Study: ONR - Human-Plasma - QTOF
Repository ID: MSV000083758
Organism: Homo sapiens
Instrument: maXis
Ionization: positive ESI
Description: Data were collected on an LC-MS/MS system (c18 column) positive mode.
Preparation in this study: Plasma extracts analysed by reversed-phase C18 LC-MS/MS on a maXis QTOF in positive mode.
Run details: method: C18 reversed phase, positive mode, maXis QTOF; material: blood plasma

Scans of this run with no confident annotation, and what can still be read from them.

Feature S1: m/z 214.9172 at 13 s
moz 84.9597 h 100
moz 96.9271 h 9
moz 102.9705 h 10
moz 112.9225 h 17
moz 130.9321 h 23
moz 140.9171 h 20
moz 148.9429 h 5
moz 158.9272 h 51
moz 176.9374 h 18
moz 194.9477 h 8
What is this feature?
Reads as inorganic or metal-containing ion. Confidence 0.80.

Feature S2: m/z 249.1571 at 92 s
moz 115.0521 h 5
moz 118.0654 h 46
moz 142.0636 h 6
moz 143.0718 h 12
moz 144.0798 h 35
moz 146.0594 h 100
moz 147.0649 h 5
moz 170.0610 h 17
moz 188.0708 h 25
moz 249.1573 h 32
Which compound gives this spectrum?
Ion formula C12H22N2NaO2+; adduct and structure open. Another ion of the same compound would help confirm this. Some main peaks are unassigned, so the spectrum may be mixed.

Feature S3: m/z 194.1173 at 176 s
moz 105.0691 h 7 label C8H9+
moz 107.0490 h 37 label C7H7O+
moz 107.0703 h 13
moz 108.0526 h 6
moz 108.0812 h 16 label C7H10N+
moz 134.0576 h 21
moz 135.0436 h 53 label C8H7O2+
moz 149.0814 h 7
moz 150.0913 h 47 label C9H12NO+
moz 174.0883 h 5
moz 181.0725 h 9
moz 192.1001 h 100
What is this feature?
Ion formula C11H16NO2+; adduct and structure open. A better scan would help confirm this. Confidence 0.97.
Possible structures (probability): (4-carboxyphenyl)methyl-trimethylazanium, C[N+](C)(C)Cc1ccc(C(=O)O)cc1 as [M]+: 0.13; 2-phenyl-2-(trimethylazaniumyl)acetate, C[N+](C)(C)C(C(=O)[O-])c1ccccc1 as [M+H]+: 0.03; C[N+](C)(C)CC(=O)c1ccc(O)cc1 as [M]+ (in silico): 0.03; not listed: 0.81

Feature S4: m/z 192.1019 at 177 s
moz 106.0662 h 10
moz 107.0490 h 33 label C7H7O+
moz 107.0713 h 6
moz 108.0535 h 5
moz 108.0802 h 31 label C7H10N+
moz 122.0600 h 6 label C7H8NO+
moz 134.0600 h 32 label C8H8NO+
moz 135.0436 h 34 label C8H7O2+
moz 149.0840 h 28 label C9H11NO+•
moz 150.0925 h 47
moz 151.0973 h 5
moz 164.0709 h 6 label C9H10NO2+
moz 174.0906 h 6 label C11H12NO+
moz 181.0739 h 18
moz 192.1005 h 100 label C11H14NO2+ (precursor)
What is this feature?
Ion formula C11H14NO2+; adduct and structure open. Likely class: Pyridines and derivatives. Confidence 1.00.

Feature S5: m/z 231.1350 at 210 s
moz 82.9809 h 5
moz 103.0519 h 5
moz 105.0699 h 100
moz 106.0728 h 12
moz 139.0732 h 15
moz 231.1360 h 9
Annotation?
[M+H]+ of C11H14N6; best candidate, uncertain: 2-N-[(2-methylphenyl)methyl]-1,3,5-triazine-2,4,6-triamine, Cc1ccccc1CNc1nc(N)nc(N)n1. Likely class: Benzene and substituted derivatives. Confidence 0.50.
Possible structures for C11H14N6 [M+H]+ (probability): 2-N-[(2-methylphenyl)methyl]-1,3,5-triazine-2,4,6-triamine, Cc1ccccc1CNc1nc(N)nc(N)n1: 0.50; 2-N-[(4-methylphenyl)methyl]-1,3,5-triazine-2,4,6-triamine, Cc1ccc(CNc2nc(N)nc(N)n2)cc1: 0.04; not listed: 0.46

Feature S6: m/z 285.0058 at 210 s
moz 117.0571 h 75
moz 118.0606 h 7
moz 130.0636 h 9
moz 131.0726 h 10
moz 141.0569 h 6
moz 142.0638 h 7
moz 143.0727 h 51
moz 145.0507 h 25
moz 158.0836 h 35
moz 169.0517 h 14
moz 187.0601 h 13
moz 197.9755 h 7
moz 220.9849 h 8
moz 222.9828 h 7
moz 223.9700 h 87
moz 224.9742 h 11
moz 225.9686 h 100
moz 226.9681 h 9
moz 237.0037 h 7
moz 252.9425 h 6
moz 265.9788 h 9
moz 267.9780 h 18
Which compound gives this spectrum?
Reads as metal adduct ion. Confidence 0.60.

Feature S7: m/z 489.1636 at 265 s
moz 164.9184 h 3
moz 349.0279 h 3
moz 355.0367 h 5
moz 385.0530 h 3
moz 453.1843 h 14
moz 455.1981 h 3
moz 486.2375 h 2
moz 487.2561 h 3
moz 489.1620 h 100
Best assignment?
Tentative composition C24H31ClNaO7+. A better scan would help confirm this.

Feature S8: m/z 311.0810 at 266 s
moz 92.0495 h 20 label C6H6N+ (piece *c1ccc(N)cc1)
moz 108.0443 h 40 label C6H6NO+
moz 154.0605 h 11 label C6H8N3O2+ (piece *Nc1cc(OC)nc(OC)n1)
moz 155.0676 h 6
moz 156.0110 h 38 label C6H6NO2S+ (piece *S(=O)(=O)c1ccc(N)cc1)
moz 156.0764 h 100 label C6H10N3O2+ (piece *Nc1cc(OC)nc(OC)n1)
moz 157.0791 h 7
moz 173.0580 h 9
moz 218.0228 h 8 label C6H8N3O4S+ (piece *S(=O)(=O)Nc1cc(OC)nc(OC)n1)
moz 230.0795 h 5
moz 245.1030 h 10 label C12H13N4O2+
moz 311.0806 h 15 label C12H15N4O4S+ (precursor)
What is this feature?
Likely Sulfadimethoxine, COc1cc(NS(=O)(=O)c2ccc(N)cc2)nc(OC)n1 (C12H14N4O4S, [M+H]+). Likely class: Benzene and substituted derivatives. Confidence 0.79.
Possible structures for C12H14N4O4S [M+H]+ (probability): Sulfadimethoxine, COc1cc(NS(=O)(=O)c2ccc(N)cc2)nc(OC)n1: 0.79; sulphamoprine, COc1cc(OC)nc(NS(=O)(=O)c2ccc(N)cc2)n1: 0.09; Sulfadoxine, COc1ncnc(NS(=O)(=O)c2ccc(N)cc2)c1OC: 0.05; not listed: 0.07

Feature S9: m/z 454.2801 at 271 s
moz 210.1468 h 4
moz 262.2123 h 4
moz 290.2120 h 62 label C18H28NO2+
moz 291.2154 h 15
moz 292.2216 h 3
moz 308.2198 h 6 label C18H30NO3+
moz 436.2677 h 12 label C24H38NO6+
moz 437.2802 h 3
moz 452.2709 h 3
moz 454.2798 h 100 label C24H40NO7+ (precursor)
What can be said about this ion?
Likely formula C24H39NO7 ([M+H]+, ion C24H40NO7+). Confidence 0.87.

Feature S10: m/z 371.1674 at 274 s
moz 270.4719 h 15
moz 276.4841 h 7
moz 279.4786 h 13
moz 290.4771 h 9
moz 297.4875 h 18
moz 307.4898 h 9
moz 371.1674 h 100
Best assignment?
Tentative composition C16H28NaO8+. Another ion of the same compound would help confirm this.

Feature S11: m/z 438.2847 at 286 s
moz 274.2164 h 38 label C18H28NO+
moz 275.2195 h 14
moz 290.2120 h 6 label C18H28NO2+
moz 292.2275 h 12 label C18H30NO2+
moz 436.2730 h 4
moz 438.2850 h 100 label C24H40NO6+ (precursor)
Best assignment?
Tentative composition C24H40NO6+. Confidence 0.57.

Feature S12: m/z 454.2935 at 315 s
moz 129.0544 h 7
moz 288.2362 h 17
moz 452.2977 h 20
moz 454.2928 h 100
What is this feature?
Tentative composition C26H41NNaO4+. Another ion of the same compound would help confirm this.

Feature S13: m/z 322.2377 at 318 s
moz 122.0599 h 2 label C7H8NO+
moz 123.0684 h 2
moz 136.0746 h 3 label C8H10NO+
moz 179.1299 h 6 label C11H17NO+•
moz 262.2174 h 8
moz 290.2111 h 49 label C18H28NO2+
moz 291.2154 h 12
moz 322.2380 h 100 label C19H32NO3+ (precursor)
What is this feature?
Tentatively methyl 12-(5-hydroxy-6-methyl-2-pyridinyl)dodecanoate, COC(=O)CCCCCCCCCCCc1ccc(O)c(C)n1 or a related isomer (C19H31NO3, [M+H]+). Confidence 0.51.
Possible structures for C19H31NO3 [M+H]+ (probability): methyl 12-(5-hydroxy-6-methyl-2-pyridinyl)dodecanoate, COC(=O)CCCCCCCCCCCc1ccc(O)c(C)n1: 0.27; not listed: 0.73

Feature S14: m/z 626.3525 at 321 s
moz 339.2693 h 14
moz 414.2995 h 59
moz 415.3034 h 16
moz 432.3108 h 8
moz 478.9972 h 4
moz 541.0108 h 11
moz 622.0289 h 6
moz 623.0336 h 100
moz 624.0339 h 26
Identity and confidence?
Likely formula C32H51NO11 ([M+H]+, ion C32H52NO11+). Some main peaks are unassigned, so the spectrum may be mixed.

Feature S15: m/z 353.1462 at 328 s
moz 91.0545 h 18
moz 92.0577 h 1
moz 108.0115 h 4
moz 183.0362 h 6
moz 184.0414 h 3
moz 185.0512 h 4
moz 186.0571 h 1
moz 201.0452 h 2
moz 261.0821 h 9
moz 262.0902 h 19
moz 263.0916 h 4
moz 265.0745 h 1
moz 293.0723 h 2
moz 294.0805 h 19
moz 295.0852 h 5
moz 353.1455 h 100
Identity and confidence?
[M]+ of C25H22P: Benzyltriphenylphosphonium, c1ccc(C[P+](c2ccccc2)(c2ccccc2)c2ccccc2)cc1.

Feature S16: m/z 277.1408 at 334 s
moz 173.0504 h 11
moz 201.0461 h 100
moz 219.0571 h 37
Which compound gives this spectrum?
Ion formula C14H22NaO4+; adduct and structure open. Another ion of the same compound would help confirm this. Some main peaks are unassigned, so the spectrum may be mixed.

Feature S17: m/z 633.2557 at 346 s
moz 190.0858 h 6 label C11H12NO2+
moz 205.0946 h 7
moz 255.1140 h 7
moz 286.1287 h 8 label C13H20NO6+
moz 299.1392 h 100 label C17H19N2O3+
moz 300.1426 h 20
moz 301.1182 h 7 label C16H17N2O4+
moz 327.1363 h 9 label C23H19O2+
moz 427.1494 h 17 label C22H23N2O7+
moz 428.1531 h 4
moz 429.1660 h 14 label C22H25N2O7+
moz 633.2538 h 58 label C33H37N4O9+ (precursor)
Which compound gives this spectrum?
Tentative composition C33H37N4O9+. Confidence 0.66.

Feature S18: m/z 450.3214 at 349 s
moz 121.1006 h 16 label C9H13+
moz 133.1017 h 15 label C10H13+
moz 135.1154 h 13
moz 147.1167 h 17 label C11H15+
moz 149.1330 h 15 label C11H17+
moz 158.0811 h 31 label C7H12NO3+ (piece *C(C)CCC(=O)NCC(=O)O)
moz 159.1165 h 14 label C12H15+
moz 161.1322 h 26 label C12H17+
moz 163.1475 h 11 label C12H19+
moz 175.1475 h 19 label C13H19+
moz 177.1262 h 18 label C12H17O+
moz 185.1332 h 12
moz 189.1630 h 14 label C14H21+
moz 201.1636 h 38 label C15H21+
moz 211.1488 h 11 label C16H19+
moz 215.1787 h 25 label C16H23+
moz 321.2572 h 40 label C24H33+
moz 322.2601 h 15
moz 339.2679 h 74 label C24H35O+
moz 340.2731 h 18
moz 414.3007 h 100 label C26H40NO3+
moz 415.3021 h 34
Which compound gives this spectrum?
Likely Glycoursodeoxycholic acid, CC(CCC(=O)NCC(=O)O)C1CCC2C3C(O)CC4CC(O)CCC4(C)C3CCC12C (C26H43NO5, [M+H]+). Likely class: Steroids and steroid derivatives. Confidence 0.84.
Possible structures for C26H43NO5 [M+H]+ (probability): Glycoursodeoxycholic acid, CC(CCC(=O)NCC(=O)O)C1CCC2C3C(O)CC4CC(O)CCC4(C)C3CCC12C: 0.84; glycodeoxycholic acid, CC(CCC(=O)NCC(=O)O)C1CCC2C3CCC4CC(O)CCC4(C)C3CC(O)C12C: 0.03; not listed: 0.13

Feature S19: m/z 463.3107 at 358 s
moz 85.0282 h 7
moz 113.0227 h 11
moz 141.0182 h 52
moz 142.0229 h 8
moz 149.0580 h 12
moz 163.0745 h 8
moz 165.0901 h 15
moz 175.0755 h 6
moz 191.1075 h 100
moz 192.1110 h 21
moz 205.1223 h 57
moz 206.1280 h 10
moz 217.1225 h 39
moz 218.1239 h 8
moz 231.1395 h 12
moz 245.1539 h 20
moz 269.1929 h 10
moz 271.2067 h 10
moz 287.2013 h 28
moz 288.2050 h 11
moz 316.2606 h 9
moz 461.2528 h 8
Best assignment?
Small ions: 113.0227 C5H5O3+, 85.0282 C4H5O2+.

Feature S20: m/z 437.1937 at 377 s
moz 275.1994 h 4 label C18H27O2+
moz 303.1213 h 11 label C17H19O5+
moz 437.1932 h 100 label C24H30NaO6+ (precursor)
What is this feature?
Tentative composition C24H30NaO6+. A better scan would help confirm this. Confidence 0.88.
Possible structures for C24H30O6 [M+Na]+ (probability): CCc1ccc(C2OC3COC(c4ccc(CC)cc4)OC3C(C(O)CO)O2)cc1: 0.15; Dimethyldibenzylidene sorbitol, Cc1ccc(C2OC3COC(c4ccc(C)c(C)c4)OC3C(C(O)CO)O2)cc1C: 0.05; not listed: 0.80

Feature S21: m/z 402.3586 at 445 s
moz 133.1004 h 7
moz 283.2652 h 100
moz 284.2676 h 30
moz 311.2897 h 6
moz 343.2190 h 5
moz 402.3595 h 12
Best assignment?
Ion formula C23H48NO4+; adduct and structure open. A better scan would help confirm this.

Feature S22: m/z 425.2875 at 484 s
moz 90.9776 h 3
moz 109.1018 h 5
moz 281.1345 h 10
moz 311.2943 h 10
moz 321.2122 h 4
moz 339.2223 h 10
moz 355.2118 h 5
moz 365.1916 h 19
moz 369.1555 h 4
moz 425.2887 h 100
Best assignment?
Tentative composition C22H42NaO6+. A better scan would help confirm this.
